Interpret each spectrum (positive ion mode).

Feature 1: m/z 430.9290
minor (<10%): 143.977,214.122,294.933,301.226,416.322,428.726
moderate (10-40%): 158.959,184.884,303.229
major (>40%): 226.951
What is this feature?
Reads as inorganic or metal-containing ion. A better scan would help confirm this. Confidence 0.67. RT = 10.8 min

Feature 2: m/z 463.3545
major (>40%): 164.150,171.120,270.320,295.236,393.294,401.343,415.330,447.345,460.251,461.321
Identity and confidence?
Tentative composition C30H48NaO2+. This ion alone may not settle the call. Some main peaks are unassigned, so the spectrum may be mixed. RT = 9.4 min

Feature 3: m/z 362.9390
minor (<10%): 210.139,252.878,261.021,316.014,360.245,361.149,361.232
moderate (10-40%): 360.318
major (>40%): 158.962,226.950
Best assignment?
Reads as inorganic or metal-containing ion. Confidence 0.80. RT = 11.0 min

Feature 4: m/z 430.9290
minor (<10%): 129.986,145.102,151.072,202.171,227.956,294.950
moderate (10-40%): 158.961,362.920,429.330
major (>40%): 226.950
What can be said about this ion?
Reads as inorganic or metal-containing ion. Confidence 0.80. RT = 11.1 min

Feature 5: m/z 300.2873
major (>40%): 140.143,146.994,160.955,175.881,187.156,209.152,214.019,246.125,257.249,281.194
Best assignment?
Tentative composition C18H38NO2+. A better scan would help confirm this. RT = 3.0 min

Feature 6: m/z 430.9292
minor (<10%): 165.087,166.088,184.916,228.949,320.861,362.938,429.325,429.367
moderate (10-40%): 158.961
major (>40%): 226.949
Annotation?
Reads as inorganic or metal-containing ion. A better scan would help confirm this. Confidence 0.50. RT = 11.6 min

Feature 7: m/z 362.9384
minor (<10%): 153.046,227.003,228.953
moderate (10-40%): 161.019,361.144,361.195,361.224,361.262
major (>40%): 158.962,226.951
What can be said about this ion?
Reads as inorganic or metal-containing ion. A better scan would help confirm this. Confidence 0.57. RT = 11.5 min

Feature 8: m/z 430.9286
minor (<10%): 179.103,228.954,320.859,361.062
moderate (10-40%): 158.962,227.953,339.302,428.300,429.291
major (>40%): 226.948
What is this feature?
Reads as inorganic or metal-containing ion. Confidence 0.80. RT = 11.0 min

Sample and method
Species: Cyanobacteria
Instrument: maXis
Preparation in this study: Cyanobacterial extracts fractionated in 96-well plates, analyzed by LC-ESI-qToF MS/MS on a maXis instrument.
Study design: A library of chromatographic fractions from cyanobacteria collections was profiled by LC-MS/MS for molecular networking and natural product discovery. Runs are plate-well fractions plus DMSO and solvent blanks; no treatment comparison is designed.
Run details: method: LC-ESI-qToF MS/MS, maXis
Study: Cyanobacteria
Accession: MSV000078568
